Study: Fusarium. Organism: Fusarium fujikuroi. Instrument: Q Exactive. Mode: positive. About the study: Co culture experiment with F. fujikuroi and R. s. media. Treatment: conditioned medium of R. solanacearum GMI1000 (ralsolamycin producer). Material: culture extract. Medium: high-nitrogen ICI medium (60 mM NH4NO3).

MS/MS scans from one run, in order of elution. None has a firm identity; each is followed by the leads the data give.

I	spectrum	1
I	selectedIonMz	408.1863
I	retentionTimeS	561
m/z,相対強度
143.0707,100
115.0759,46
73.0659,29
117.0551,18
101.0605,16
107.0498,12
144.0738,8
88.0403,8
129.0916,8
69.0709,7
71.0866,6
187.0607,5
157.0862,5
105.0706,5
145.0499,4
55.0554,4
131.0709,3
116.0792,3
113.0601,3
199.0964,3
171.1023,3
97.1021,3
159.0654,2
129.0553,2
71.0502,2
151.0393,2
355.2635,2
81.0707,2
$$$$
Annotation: Tentative formulas, best first: C17H30NO10+ (74% of fragment height). Assuming C17H30NO10+: main product ions: 187.0607 C8H11O5+, 157.0862 C8H13O3+, 145.0499 C6H9O4+, 129.0916 C7H13O2+, 117.0551 C5H9O3+, 115.0759 C6H11O2+, 107.0498 C7H7O+, 105.0706 C8H9+, 101.0605 C5H9O2+, 73.0659 C4H9O+, 71.0866 C5H11+, 69.0709 C5H9+, 55.0554 C4H7+.

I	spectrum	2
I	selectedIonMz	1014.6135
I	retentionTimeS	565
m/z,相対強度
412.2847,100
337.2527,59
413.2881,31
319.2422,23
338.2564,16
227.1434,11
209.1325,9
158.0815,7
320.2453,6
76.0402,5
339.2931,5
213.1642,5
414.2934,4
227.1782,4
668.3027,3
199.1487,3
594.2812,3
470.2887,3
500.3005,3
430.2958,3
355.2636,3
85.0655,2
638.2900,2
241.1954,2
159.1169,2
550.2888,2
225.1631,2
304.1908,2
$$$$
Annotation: By mass alone: 158.0815 C7H12NO3+, 76.0402 C2H6NO2+.

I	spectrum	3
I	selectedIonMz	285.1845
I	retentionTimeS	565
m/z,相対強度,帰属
143.0706,100,
73.0658,83,C4H9O+
101.0605,67,C5H9O2+
81.0708,26,C6H9+
161.1326,25,C12H17+
285.1871,24,precursor
179.1433,24,C12H19O+
97.1019,23,C7H13+
55.0554,22,C4H7+
95.0863,20,C7H11+
121.1017,20,C9H13+
107.0862,19,C8H11+
69.0709,18,C5H9+
115.0758,17,C6H11O2+
109.1017,17,C8H13+
115.0393,15,
83.0864,14,C6H11+
131.0343,13,
111.0447,13,C6H7O2+
133.0655,13,C9H9O+
71.0865,12,C5H11+
105.0707,11,C8H9+
129.0551,10,
239.1793,10,C18H23+ (loss of CH2O2)
125.0965,10,C8H13O+
119.0859,10,C9H11+
144.0737,9,
135.0808,9,C9H11O+
$$$$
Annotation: The ion is C19H25O2+.

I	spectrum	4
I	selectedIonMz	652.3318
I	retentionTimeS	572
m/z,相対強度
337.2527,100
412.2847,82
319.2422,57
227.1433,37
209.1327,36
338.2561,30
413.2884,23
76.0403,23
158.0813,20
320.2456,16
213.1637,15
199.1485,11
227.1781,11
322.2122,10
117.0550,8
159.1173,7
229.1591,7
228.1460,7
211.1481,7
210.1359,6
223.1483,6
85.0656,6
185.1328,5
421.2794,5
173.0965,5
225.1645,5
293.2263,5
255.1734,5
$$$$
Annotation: By mass alone: 159.1173 C12H15+, 117.0550 C5H9O3+, 85.0656 C5H9O+.

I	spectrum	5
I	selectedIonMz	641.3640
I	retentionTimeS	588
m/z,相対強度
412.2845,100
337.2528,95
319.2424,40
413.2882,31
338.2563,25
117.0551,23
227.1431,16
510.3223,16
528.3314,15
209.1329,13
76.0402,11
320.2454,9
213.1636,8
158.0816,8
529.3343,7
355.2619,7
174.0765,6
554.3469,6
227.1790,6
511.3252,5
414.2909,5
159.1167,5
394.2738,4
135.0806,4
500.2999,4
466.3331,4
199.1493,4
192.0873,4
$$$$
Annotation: By mass alone: 158.0816 C7H12NO3+, 117.0551 C5H9O3+, 76.0402 C2H6NO2+. Tentative formulas, best first: C32H53N2O11+ (97% of fragment height).

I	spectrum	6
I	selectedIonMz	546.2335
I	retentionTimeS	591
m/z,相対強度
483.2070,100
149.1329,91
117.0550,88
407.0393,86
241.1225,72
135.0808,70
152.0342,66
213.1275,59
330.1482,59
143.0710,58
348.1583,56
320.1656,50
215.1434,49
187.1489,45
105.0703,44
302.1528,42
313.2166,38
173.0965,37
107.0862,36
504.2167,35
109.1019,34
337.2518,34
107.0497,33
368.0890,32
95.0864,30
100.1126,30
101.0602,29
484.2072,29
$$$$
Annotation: By mass alone: 149.1329 C11H17+, 135.0808 C9H11O+, 117.0550 C5H9O3+, 109.1019 C8H13+, 107.0862 C8H11+, 107.0497 C7H7O+, 105.0703 C8H9+, 101.0602 C5H9O2+, 100.1126 C6H14N+, 95.0864 C7H11+.

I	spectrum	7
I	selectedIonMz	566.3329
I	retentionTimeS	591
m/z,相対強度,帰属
355.2632,100,C24H35O2+
337.2527,56,C24H33O+
412.2849,37,C26H38NO3+
319.2425,28,
356.2662,27,
338.2558,20,
227.1434,18,C16H19O+
413.2879,17,
209.1331,15,C16H17+
76.0403,12,C2H6NO2+
213.1638,11,C16H21+
320.2458,11,
159.1171,10,C12H15+
426.3009,10,C27H40NO3+
158.0816,9,C7H12NO3+
143.0706,9,
199.1485,9,C15H19+
245.1537,8,C16H21O2+
353.2473,8,C24H33O2+
227.1786,7,
173.0963,6,C12H13O+
209.1167,6,
135.0812,6,C9H11O+
86.0609,6,C4H8NO+
335.2378,5,
241.1956,5,C18H25+
101.0606,5,C5H9O2+
228.1474,5,
$$$$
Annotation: Tentatively CC(CCC(=O)NCC(=O)O)C1CCC2C3C(O)CC4CC(OC(=O)CCC(=O)O)CCC4(C)C3CC(O)C12C or a related isomer (C30H47NO9, [M+H]+). Class: Steroids and steroid derivatives.
Candidates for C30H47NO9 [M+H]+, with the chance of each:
  CC(CCC(=O)NCC(=O)O)C1CCC2C3C(O)CC4CC(OC(=O)CCC(=O)O)CCC4(C)C3CC(O)C12C (35%)
  something else (65%)

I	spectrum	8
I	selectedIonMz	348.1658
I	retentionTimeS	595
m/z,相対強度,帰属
143.0707,100,
165.0913,33,C10H13O2+
115.0758,33,C6H11O2+
166.0947,32,
139.0757,22,C8H11O2+
73.0658,22,C4H9O+
101.0605,17,C5H9O2+
202.0866,16,C12H12NO2+
140.0790,15,
163.1482,12,C12H19+
171.1018,12,C9H15O3+
158.0602,11,C10H8NO+
213.1280,10,
105.0705,8,C8H9+
230.0817,8,C13H12NO3+
83.0500,8,C5H7O+
121.1018,7,C9H13+
181.1591,7,C12H21O+
129.0551,7,C6H9O3+
95.0863,7,C7H11+
109.1017,7,C8H13+
241.1225,7,
134.0968,7,
156.0815,7,C11H10N+
285.1848,7,
97.1020,6,C7H13+
81.0708,6,C6H9+
171.0657,6,C8H11O4+
$$$$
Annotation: Ion formula probably C15H26NO8+. A better scan would help confirm this.
